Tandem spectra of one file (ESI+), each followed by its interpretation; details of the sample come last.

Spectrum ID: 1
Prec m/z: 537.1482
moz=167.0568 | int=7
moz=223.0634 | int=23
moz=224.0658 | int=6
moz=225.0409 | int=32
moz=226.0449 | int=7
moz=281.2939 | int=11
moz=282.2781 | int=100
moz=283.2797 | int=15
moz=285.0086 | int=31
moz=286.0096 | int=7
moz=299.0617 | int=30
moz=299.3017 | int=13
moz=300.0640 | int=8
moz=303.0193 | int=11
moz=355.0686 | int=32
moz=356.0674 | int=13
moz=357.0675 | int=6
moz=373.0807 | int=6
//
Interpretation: Reads as siloxane background ion. This scan alone may not settle the call. Eluted at 9.7 min.

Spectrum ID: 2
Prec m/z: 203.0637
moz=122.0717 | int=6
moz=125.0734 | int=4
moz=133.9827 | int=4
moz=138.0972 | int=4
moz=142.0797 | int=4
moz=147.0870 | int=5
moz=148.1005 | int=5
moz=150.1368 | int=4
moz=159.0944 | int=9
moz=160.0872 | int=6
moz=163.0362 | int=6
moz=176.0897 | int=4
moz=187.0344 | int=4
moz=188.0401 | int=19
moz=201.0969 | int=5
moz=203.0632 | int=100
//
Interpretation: The ion is C11H11N2S+. This scan alone may not settle the call. Eluted at 9.8 min.

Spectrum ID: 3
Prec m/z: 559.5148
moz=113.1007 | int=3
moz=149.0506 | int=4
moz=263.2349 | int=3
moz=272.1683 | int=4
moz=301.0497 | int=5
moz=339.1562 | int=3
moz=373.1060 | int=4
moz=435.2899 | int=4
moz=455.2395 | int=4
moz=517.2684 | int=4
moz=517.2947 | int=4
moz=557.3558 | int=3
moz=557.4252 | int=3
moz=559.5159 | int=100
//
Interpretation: The ion is C34H68N2NaO2+. This ion alone may not settle the call. Eluted at 9.8 min.

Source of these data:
MS platform: maXis
Sample metadata: run type: blank; method: C18 reversed phase, ESI positive, maXis Q-TOF
Study: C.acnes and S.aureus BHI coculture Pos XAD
